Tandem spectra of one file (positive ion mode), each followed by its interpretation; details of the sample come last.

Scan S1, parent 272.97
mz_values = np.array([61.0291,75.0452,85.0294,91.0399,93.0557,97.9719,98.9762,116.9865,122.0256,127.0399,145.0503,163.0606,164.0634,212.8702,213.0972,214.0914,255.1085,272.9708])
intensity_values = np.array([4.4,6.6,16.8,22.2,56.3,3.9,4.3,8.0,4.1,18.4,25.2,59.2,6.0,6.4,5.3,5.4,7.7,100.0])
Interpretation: By mass alone: 61.0291 C2H5O2+. Formula: undetermined. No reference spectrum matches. Retention time: 597 s.

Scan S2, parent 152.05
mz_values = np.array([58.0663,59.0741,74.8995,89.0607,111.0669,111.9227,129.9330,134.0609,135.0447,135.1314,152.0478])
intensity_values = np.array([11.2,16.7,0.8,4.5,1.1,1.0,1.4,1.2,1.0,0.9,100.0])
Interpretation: By mass alone: 89.0607 C4H9O2+. Commonly read as 89.0607 (polyethylene glycol unit), though other structures fit. Formula: undetermined. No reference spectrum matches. Retention time: 598 s.

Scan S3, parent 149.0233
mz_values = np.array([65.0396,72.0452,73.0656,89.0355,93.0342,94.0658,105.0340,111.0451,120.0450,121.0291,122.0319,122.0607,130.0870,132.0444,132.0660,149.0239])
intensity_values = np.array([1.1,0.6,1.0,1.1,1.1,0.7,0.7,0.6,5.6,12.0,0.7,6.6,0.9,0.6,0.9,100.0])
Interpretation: By mass alone: 93.0342 C6H5O+, 65.0396 C5H5+. Formula: undetermined. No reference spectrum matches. Retention time: 599 s.

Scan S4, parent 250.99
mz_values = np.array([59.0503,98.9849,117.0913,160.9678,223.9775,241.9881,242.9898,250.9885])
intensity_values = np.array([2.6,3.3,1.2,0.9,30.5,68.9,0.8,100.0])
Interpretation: Likely inorganic or metal-containing ion. Retention time: 602 s.

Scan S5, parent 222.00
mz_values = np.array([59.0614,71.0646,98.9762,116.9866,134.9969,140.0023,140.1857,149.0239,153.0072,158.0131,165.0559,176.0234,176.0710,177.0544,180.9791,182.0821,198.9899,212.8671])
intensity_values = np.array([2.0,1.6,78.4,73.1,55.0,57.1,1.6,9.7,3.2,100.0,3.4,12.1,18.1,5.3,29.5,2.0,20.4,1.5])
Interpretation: Likely metal adduct ion. Retention time: 603 s.

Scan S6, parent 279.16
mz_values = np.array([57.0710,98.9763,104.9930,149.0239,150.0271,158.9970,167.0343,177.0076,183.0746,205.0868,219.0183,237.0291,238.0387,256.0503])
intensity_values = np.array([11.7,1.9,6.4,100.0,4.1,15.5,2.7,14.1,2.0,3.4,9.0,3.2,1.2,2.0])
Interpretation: Formula: undetermined. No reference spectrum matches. Retention time: 603 s.

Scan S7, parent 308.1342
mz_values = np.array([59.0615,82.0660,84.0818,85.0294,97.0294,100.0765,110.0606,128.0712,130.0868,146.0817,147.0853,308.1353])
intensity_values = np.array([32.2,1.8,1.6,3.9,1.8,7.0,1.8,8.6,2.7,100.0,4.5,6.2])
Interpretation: By mass alone: 146.0817 C6H12NO3+, 128.0712 C6H10NO2+, 100.0765 C5H10NO+. Formula: undetermined. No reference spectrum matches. Retention time: 604 s.

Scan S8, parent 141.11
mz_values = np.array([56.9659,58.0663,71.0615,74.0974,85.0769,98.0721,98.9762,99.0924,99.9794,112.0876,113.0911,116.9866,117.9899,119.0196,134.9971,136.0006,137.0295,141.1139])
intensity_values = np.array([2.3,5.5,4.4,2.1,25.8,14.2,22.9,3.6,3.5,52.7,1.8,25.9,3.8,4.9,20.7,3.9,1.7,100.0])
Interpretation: Formula: undetermined. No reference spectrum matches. Retention time: 605 s.

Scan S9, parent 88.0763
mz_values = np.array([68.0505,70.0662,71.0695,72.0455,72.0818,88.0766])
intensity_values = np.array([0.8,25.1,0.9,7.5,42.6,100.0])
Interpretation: By mass alone: 72.0818 C4H10N+, 72.0455 C3H6NO+, 70.0662 C4H8N+. Commonly read as 70.0662 (proline immonium), though other structures fit. Formula: undetermined. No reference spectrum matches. Retention time: 607 s.

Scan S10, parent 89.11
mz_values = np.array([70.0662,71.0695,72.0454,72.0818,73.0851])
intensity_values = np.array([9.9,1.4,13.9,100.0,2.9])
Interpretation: By mass alone: 72.0818 C4H10N+. Formula: undetermined. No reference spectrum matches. Retention time: 607 s.

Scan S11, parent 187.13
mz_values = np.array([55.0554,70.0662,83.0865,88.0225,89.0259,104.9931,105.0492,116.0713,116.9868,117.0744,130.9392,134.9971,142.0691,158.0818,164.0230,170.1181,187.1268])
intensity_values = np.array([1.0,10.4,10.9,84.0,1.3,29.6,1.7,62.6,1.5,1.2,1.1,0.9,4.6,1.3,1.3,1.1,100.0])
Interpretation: Formula: undetermined. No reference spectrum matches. Retention time: 608 s.

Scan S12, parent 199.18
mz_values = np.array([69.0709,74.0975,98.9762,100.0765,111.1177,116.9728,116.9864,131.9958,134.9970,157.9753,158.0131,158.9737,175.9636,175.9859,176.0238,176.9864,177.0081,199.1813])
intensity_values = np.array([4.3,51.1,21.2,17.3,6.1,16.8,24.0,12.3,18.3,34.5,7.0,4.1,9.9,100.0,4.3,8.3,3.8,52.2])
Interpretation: By mass alone: 111.1177 C8H15+, 100.0765 C5H10NO+, 74.0975 C4H12N+. Formula: undetermined. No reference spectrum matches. Retention time: 608 s.

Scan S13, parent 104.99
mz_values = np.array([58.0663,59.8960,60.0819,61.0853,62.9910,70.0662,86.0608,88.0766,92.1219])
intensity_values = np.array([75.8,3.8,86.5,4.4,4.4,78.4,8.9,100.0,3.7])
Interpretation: Formula: undetermined. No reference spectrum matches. Retention time: 609 s.

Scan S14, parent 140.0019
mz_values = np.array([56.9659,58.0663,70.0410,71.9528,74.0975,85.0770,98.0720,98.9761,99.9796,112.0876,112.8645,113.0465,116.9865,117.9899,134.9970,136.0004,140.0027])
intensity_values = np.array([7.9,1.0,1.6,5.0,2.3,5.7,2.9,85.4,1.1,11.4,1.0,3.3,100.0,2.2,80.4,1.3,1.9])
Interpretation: Likely inorganic or metal-containing ion. Retention time: 616 s.

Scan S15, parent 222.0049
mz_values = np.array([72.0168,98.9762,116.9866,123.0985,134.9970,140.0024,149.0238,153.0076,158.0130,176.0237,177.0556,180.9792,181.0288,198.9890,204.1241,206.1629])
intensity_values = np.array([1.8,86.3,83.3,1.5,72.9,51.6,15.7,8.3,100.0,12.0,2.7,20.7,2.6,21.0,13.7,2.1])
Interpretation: Likely calcium adduct ion: CaC6H9NO4Na+. Retention time: 616 s.

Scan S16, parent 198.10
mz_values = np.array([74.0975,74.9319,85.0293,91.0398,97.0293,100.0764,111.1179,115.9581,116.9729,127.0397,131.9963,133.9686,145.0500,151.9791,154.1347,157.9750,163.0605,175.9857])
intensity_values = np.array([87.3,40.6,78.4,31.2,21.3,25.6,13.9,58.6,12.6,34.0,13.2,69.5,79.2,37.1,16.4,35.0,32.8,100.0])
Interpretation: By mass alone: 127.0397 C6H7O3+, 91.0398 C3H7O3+, 74.0975 C4H12N+. Formula: undetermined. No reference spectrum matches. Retention time: 618 s.

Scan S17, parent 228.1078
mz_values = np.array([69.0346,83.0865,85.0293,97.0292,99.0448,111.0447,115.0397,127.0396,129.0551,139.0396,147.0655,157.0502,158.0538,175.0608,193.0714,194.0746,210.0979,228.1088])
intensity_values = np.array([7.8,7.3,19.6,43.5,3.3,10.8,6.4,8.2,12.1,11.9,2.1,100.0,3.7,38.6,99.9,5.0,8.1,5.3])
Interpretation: By mass alone: 111.0447 C6H7O2+, 97.0292 C5H5O2+, 85.0293 C4H5O2+, 83.0865 C6H11+. Formula: undetermined. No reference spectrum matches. Retention time: 618 s.

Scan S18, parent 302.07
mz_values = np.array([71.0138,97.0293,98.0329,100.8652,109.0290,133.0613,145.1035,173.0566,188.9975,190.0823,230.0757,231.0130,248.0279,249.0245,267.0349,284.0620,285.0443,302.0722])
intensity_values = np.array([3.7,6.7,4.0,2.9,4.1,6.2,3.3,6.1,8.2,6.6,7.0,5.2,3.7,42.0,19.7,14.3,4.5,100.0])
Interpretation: By mass alone: 109.0290 C6H5O2+, 97.0293 C5H5O2+, 71.0138 C3H3O2+. Formula: undetermined. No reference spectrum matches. Retention time: 619 s.

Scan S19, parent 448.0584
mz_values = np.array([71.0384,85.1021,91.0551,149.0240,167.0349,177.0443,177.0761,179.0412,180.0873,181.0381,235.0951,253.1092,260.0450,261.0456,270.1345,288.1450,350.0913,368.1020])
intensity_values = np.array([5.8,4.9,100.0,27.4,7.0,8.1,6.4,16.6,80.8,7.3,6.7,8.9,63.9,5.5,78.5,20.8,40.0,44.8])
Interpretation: By mass alone: 91.0551 C7H7+. Commonly read as 91.0551 (benzyl or tropylium), though other structures fit. Formula: undetermined. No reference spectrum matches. Retention time: 620 s.

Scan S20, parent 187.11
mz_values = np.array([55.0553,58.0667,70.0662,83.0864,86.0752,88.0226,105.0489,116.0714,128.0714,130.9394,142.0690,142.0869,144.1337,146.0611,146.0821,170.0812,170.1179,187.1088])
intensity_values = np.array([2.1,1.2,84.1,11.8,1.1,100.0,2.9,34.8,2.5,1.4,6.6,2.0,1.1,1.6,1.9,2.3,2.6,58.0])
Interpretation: By mass alone: 116.0714 C5H10NO2+, 83.0864 C6H11+. Formula: undetermined. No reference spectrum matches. Retention time: 626 s.

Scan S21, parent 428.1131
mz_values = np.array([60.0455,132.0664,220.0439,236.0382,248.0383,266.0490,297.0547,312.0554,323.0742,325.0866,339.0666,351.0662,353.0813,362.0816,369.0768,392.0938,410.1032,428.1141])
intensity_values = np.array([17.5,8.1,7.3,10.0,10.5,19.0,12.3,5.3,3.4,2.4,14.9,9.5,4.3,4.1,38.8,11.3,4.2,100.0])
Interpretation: By mass alone: 132.0664 C5H10NO3+. Formula: undetermined. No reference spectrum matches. Retention time: 626 s.

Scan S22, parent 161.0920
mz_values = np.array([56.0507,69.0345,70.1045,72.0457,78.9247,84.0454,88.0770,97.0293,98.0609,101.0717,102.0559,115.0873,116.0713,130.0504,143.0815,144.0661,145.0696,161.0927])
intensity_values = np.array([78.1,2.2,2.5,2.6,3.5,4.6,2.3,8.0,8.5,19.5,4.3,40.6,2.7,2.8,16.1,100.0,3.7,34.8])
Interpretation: By mass alone: 144.0661 C6H10NO3+, 143.0815 C6H11N2O2+, 115.0873 C5H11N2O+, 101.0717 C4H9N2O+, 98.0609 C5H8NO+. Formula: undetermined. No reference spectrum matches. Retention time: 628 s.

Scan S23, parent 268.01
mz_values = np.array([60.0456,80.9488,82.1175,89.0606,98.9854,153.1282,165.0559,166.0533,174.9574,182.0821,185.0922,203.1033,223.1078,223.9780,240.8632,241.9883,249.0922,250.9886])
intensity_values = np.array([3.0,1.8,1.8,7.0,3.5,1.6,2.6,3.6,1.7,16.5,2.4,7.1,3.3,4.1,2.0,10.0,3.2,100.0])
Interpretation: Likely inorganic or metal-containing ion. Retention time: 629 s.

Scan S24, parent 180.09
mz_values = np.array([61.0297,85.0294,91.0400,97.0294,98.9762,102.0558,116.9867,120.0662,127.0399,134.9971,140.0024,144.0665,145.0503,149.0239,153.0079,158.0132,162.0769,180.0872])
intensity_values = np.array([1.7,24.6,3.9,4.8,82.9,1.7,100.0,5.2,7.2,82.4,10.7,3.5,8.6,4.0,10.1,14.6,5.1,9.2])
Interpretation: Formula: undetermined. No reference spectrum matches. Retention time: 630 s.

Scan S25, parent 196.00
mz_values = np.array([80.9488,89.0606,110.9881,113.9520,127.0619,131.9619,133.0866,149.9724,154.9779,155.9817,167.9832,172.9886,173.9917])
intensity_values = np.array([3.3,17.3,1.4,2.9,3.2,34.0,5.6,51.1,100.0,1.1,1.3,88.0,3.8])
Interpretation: Likely inorganic or metal-containing ion. Retention time: 631 s.

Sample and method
Source: Avena barbata
Acquired on: Q Exactive
Study design: Root exudates of hydroponically grown wild oat (Avena barbata) were profiled at four developmental stages. The design compares exudate metabolite profiles across growth time (3, 6, 9, 12 weeks) with four replicates each.
Preparation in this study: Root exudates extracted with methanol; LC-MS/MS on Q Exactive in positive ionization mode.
Time: 9 weeks
Setting: hydroponic culture
Material: root exudate
Extract: methanol
Method: positive mode, MS/MS, Q Exactive
Title: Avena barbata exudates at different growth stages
